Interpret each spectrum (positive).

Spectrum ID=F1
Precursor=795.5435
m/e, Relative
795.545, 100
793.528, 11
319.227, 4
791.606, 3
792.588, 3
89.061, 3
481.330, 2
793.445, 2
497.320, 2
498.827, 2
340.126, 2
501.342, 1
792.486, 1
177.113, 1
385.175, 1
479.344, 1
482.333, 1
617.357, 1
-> Best ion formula, uncertain: C39H80NaO14+. This ion alone may not settle the call. Observed at 379 s.

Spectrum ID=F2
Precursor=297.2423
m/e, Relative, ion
169.121, 100, 
279.231, 94, C18H31O2+ (H2O lost)
123.117, 22, C9H15+ (C9H18O3 lost)
155.143, 20, C10H19O+ (C8H14O2 lost)
109.100, 20, C8H13+ (C10H20O3 lost)
127.112, 19, C8H15O+ (C10H18O2 lost)
95.086, 17, C7H11+
251.241, 17, 
297.240, 17, C18H33O3+ precursor
153.129, 14, 
209.155, 13, 
170.125, 13, 
81.071, 11, C6H9+
280.237, 10, 
261.218, 8, 
163.150, 6, 
233.226, 6, C17H29+ (CH2O2 + H2O lost)
135.118, 6, 
-> Ion formula C18H33O3+; adduct and structure open. Observed at 373 s.

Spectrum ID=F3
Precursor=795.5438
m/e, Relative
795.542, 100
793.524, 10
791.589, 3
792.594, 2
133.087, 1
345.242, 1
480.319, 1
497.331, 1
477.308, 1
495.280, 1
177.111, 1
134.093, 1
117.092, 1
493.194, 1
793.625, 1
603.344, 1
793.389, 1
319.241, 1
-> Best ion formula, uncertain: C39H80NaO14+. This ion alone may not settle the call. Observed at 381 s.

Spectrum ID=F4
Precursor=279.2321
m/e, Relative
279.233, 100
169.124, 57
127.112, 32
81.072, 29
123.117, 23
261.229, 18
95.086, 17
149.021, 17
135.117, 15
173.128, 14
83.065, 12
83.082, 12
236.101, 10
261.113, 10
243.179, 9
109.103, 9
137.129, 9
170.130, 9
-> Best ion formula, uncertain: C18H31O2+. Observed at 373 s.

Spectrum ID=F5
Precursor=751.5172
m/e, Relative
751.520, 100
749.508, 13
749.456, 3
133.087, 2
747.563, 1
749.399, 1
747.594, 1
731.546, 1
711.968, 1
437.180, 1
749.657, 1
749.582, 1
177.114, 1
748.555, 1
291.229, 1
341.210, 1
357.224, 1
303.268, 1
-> Best ion formula, uncertain: C37H76NaO13+. This ion alone may not settle the call. Observed at 380 s.

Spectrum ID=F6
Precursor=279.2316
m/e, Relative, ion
279.230, 100, C18H31O2+ precursor
153.127, 92, C10H17O+ (C8H14O lost)
95.085, 44, C7H11+ (C11H20O2 lost)
233.226, 42, C17H29+ (CH2O2 lost)
251.237, 33, C17H31O+ (CO lost)
135.118, 32, 
243.213, 30, 
93.070, 30, C7H9+ (C11H22O2 lost)
261.221, 28, C18H29O+ (H2O lost)
109.102, 27, C8H13+ (C10H18O2 lost)
81.071, 26, C6H9+ (C12H22O2 lost)
131.087, 20, 
149.130, 16, 
137.134, 15, 
121.099, 14, 
83.082, 13, 
107.085, 13, C8H11+ (C10H20O2 lost)
167.102, 12, 
-> Ion formula C18H31O2+; adduct and structure open. A better scan would help confirm this. Observed at 378 s.

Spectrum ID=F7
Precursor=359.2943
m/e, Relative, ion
359.293, 100, C24H39O2+ precursor
135.117, 28, C10H15+
149.131, 24, 
163.074, 15, C10H11O2+ (C14H28 lost)
163.148, 14, C12H19+ (C12H20O2 lost)
341.282, 13, C24H37O+ (H2O lost)
195.137, 12, C12H19O2+ (C12H20 lost)
95.086, 11, C7H11+
263.201, 11, 
121.101, 10, C9H13+
109.103, 10, 
151.148, 9, C11H19+
245.223, 9, 
323.272, 9, C24H35+ (2 H2O lost)
249.185, 8, C16H25O2+ (C8H14 lost)
181.121, 7, C11H17O2+ (C13H22 lost)
81.070, 7, C6H9+
209.152, 6, 
-> Tentatively Lithocholic acid, CC(CCC(=O)O)C1CCC2C3CCC4CC(O)CCC4(C)C3CCC12C (C24H40O3, [M+H-H2O]+). Likely class: Steroids and steroid derivatives. Observed at 369 s.
Possible structures for C24H40O3 [M+H-H2O]+ (probability): Lithocholic acid, CC(CCC(=O)O)C1CCC2C3CCC4CC(O)CCC4(C)C3CCC12C (52%) | CC(CCC(=O)O)C1CCC2C3CCC4(O)CCCCC4(C)C3CCC12C (4%) | CC(CCC(=O)O)C1CCC2C3CCC4CCCC(O)C4(C)C3CCC12C (4%) | other (40%)

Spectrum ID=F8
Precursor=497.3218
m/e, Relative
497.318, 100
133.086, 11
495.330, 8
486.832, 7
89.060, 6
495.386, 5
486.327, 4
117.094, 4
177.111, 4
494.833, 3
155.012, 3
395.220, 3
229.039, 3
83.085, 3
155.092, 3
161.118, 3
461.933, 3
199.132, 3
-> Small ions: 155.092 C6H11N4O+, 133.086 C6H13O3+, 89.060 C4H9O2+, 83.085 C6H11+. Observed at 379 s.

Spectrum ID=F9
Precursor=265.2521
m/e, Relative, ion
265.252, 100, C18H33O+ precursor
247.242, 29, C18H31+ (H2O lost)
83.085, 14, C6H11+ (C12H22O lost)
111.118, 11, C8H15+ (C10H18O lost)
81.071, 10, 
163.151, 10, 
97.100, 10, C7H13+ (C11H20O lost)
135.118, 7, 
93.070, 7, C7H9+ (C11H24O lost)
248.243, 7, 
121.100, 7, C9H13+ (C9H20O lost)
109.099, 6, 
149.132, 6, C11H17+ (C7H16O lost)
95.087, 5, 
97.064, 4, C6H9O+ (C12H24 lost)
125.095, 3, C8H13O+ (C10H20 lost)
152.150, 3, 
85.064, 3, C5H9O+ (C13H24 lost)
-> Ion formula C18H33O+; adduct and structure open. A better scan would help confirm this. Observed at 382 s.

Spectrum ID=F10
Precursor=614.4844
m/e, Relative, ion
614.485, 100, C31H68NO10+ precursor
597.458, 23, C31H65O10+ (NH3 lost)
133.086, 16, C6H13O3+
89.059, 15, C4H9O2+
598.460, 10, 
177.112, 10, C8H17O4+
85.101, 4, C6H13+
415.252, 4, C18H39O10+ (C13H29N lost)
315.285, 2, 
221.137, 2, C10H21O5+
611.376, 2, 
117.089, 2, 
111.115, 2, 
113.133, 1, 
599.477, 1, 
183.206, 1, 
271.270, 1, 
134.086, 1, 
-> [M+NH4]+ of C31H64O10; a weak lead is CCCCCCCCCCCCCOCCOCCOCCOCCOCCOCCOCCOCCOCCO or something close to it. Likely class: Organooxygen compounds. Observed at 390 s.
Possible structures for C31H64O10 [M+NH4]+ (probability): CCCCCCCCCCCCCOCCOCCOCCOCCOCCOCCOCCOCCOCCO (37%) | CC(C)CCCCCCCCCCOCCOCCOCCOCCOCCOCCOCCOCCOCCO (6%) | CCCCCCCCCCC(C)COCCOCCOCCOCCOCCOCCOCCOCCOCCO (4%) | other (53%)

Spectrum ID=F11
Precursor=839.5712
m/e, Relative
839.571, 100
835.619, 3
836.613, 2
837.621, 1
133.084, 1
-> Best ion formula, uncertain: C41H84NaO15+. This ion alone may not settle the call. Observed at 392 s.

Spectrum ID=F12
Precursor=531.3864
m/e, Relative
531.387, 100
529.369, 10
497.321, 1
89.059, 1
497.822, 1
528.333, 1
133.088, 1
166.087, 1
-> Best ion formula, uncertain: C27H56NaO8+. This ion alone may not settle the call. Observed at 384 s.

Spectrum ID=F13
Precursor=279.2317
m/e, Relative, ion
279.231, 100, C18H31O2+ precursor
153.127, 80, C10H17O+ (C8H14O lost)
261.220, 33, C18H29O+ (H2O lost)
135.118, 29, 
95.085, 22, C7H11+ (C11H20O2 lost)
181.120, 20, 
219.206, 12, 
233.226, 12, C17H29+ (CH2O2 lost)
251.238, 12, 
83.088, 12, 
109.100, 10, C8H13+ (C10H18O2 lost)
105.070, 9, C8H9+ (C10H22O2 lost)
179.179, 9, C13H23+ (C5H8O2 lost)
123.112, 9, 
137.093, 9, 
177.161, 9, 
123.079, 8, 
111.119, 8, 
-> Ion formula C18H31O2+; adduct and structure open. A better scan would help confirm this. Observed at 377 s.

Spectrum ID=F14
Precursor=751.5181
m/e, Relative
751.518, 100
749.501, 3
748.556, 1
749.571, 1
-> Best ion formula, uncertain: C37H76NaO13+. This ion alone may not settle the call. Observed at 383 s.

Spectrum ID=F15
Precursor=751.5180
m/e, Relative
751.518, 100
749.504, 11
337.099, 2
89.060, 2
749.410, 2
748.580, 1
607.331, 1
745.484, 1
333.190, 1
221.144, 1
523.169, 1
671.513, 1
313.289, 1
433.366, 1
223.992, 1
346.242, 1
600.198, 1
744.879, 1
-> Best ion formula, uncertain: C37H76NaO13+. This ion alone may not settle the call. Observed at 379 s.

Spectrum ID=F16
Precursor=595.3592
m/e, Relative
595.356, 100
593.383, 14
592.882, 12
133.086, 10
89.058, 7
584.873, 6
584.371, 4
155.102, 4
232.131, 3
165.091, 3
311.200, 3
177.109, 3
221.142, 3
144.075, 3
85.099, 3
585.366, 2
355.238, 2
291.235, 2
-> Small ions: 133.086 C6H13O3+. Observed at 372 s.

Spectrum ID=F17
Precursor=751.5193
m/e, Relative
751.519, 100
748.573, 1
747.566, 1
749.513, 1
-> Best ion formula, uncertain: C37H76NaO13+. This ion alone may not settle the call. Observed at 388 s.

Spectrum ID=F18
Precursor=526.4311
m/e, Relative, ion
526.431, 100, C27H60NO8+ precursor
509.404, 75, C27H57O8+ (NH3 lost)
89.060, 30, 
510.410, 24, 
133.086, 23, 
327.199, 16, C14H31O8+ (C13H29N lost)
177.111, 9, 
85.102, 7, C6H13+
221.138, 5, 
99.115, 4, 
511.411, 4, 
113.134, 4, 
127.145, 3, 
315.288, 3, 
328.206, 3, 
271.268, 3, 
134.091, 2, 
111.120, 2, 
-> Best ion formula, uncertain: C27H60NO8+. This ion alone may not settle the call. Observed at 391 s.

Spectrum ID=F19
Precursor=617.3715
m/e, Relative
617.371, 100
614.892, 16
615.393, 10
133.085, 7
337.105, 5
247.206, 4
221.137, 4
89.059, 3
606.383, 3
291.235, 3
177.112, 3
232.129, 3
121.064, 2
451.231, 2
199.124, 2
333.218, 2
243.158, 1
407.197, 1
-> Small ions: 89.059 C4H9O2+. Observed at 370 s.

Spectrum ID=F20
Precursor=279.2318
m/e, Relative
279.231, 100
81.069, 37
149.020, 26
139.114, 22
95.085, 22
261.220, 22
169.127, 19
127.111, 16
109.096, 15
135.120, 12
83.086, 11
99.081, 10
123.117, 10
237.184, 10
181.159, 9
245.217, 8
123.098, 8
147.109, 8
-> Ion formula C18H31O2+; adduct and structure open. Observed at 374 s.

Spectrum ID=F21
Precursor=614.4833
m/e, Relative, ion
614.483, 100, C31H68NO10+ precursor
597.455, 25, C31H65O10+ (NH3 lost)
133.085, 17, C6H13O3+
89.060, 15, C4H9O2+
598.459, 9, 
177.110, 8, 
113.134, 3, 
415.252, 3, C18H39O10+ (C13H29N lost)
85.100, 3, C6H13+
611.395, 3, 
599.461, 2, 
221.135, 2, 
97.100, 2, 
99.115, 2, 
271.263, 1, C17H35O2+
309.189, 1, C14H29O7+
611.361, 1, 
117.093, 1, 
-> Best ion formula, uncertain: C31H68NO10+. A better scan would help confirm this. Observed at 392 s.

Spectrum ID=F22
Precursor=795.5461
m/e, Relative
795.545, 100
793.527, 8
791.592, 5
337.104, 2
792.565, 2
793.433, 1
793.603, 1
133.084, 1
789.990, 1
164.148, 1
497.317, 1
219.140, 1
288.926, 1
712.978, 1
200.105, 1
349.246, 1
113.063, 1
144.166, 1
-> Best ion formula, uncertain: C39H80NaO14+. This ion alone may not settle the call. Observed at 380 s.

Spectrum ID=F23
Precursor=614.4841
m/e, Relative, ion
614.484, 100, C31H68NO10+ precursor
597.458, 30, C31H65O10+ (NH3 lost)
89.060, 15, C4H9O2+
133.086, 14, C6H13O3+
177.112, 7, C8H17O4+
85.101, 5, C6H13+
598.453, 5, C30H64NO10+ (CH4 lost)
221.140, 4, C13H19NO2+•
599.465, 4, 
415.256, 3, 
611.371, 2, 
117.092, 2, 
134.091, 2, 
113.132, 2, C8H17+
612.400, 2, 
127.149, 2, C9H19+
315.285, 1, 
415.226, 1, 
-> [M+NH4]+ of C31H64O10; a weak lead is CCCCCCCCCCCCCOCCOCCOCCOCCOCCOCCOCCOCCOCCO or something close to it. Likely class: Organooxygen compounds. Observed at 387 s.
Possible structures for C31H64O10 [M+NH4]+ (probability): CCCCCCCCCCCCCOCCOCCOCCOCCOCCOCCOCCOCCOCCO (37%) | CC(C)CCCCCCCCCCOCCOCCOCCOCCOCCOCCOCCOCCOCCO (6%) | CCCCCCCCCCC(C)COCCOCCOCCOCCOCCOCCOCCOCCOCCO (4%) | other (53%)

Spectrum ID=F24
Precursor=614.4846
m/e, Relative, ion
614.482, 100, C31H68NO10+ precursor
597.458, 31, C31H65O10+ (NH3 lost)
133.086, 22, C6H13O3+
89.059, 18, C4H9O2+
85.100, 8, C6H13+
598.460, 8, 
177.112, 7, C8H17O4+
221.137, 5, C10H21O5+
415.257, 3, 
315.288, 3, C19H39O3+
127.150, 2, 
265.164, 2, C12H25O6+
113.135, 2, 
310.215, 2, C21H28NO+
612.457, 2, 
598.412, 2, 
134.087, 2, 
99.115, 2, 
-> [M+NH4]+ of C31H64O10; a weak lead is CCCCCCCCCCCCCOCCOCCOCCOCCOCCOCCOCCOCCOCCO or something close to it. Likely class: Organooxygen compounds. Observed at 391 s.
Possible structures for C31H64O10 [M+NH4]+ (probability): CCCCCCCCCCCCCOCCOCCOCCOCCOCCOCCOCCOCCOCCO (37%) | CC(C)CCCCCCCCCCOCCOCCOCCOCCOCCOCCOCCOCCOCCO (6%) | CCCCCCCCCCC(C)COCCOCCOCCOCCOCCOCCOCCOCCOCCO (4%) | other (53%)

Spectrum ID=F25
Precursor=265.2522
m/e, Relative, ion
265.252, 100, C18H33O+ precursor
247.240, 27, C18H31+ (H2O lost)
248.249, 14, 
83.085, 13, C6H11+ (C12H22O lost)
135.115, 12, 
97.102, 10, C7H13+ (C11H20O lost)
81.070, 9, C6H9+ (C12H24O lost)
149.133, 8, C11H17+ (C7H16O lost)
93.070, 7, C7H9+ (C11H24O lost)
95.085, 7, C7H11+ (C11H22O lost)
96.088, 7, 
109.099, 7, 
121.102, 7, C9H13+ (C9H20O lost)
107.084, 6, C8H11+ (C10H22O lost)
177.165, 6, 
123.117, 5, C9H15+ (C9H18O lost)
139.146, 5, 
111.117, 5, C8H15+ (C10H18O lost)
-> Ion formula C18H33O+; adduct and structure open. A better scan would help confirm this. Observed at 382 s.

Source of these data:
Species: Homo sapiens
Mass spectrometer: maXis
Preparation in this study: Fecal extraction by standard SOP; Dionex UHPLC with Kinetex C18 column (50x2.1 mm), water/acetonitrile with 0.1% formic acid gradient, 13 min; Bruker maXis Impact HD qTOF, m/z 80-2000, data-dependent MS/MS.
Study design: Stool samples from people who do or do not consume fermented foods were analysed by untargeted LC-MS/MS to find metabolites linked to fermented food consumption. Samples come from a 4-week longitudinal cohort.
Sample: material: feces
Study: Danone fermentation study
Tags: fecal, fermentation, fermented foods
MassIVE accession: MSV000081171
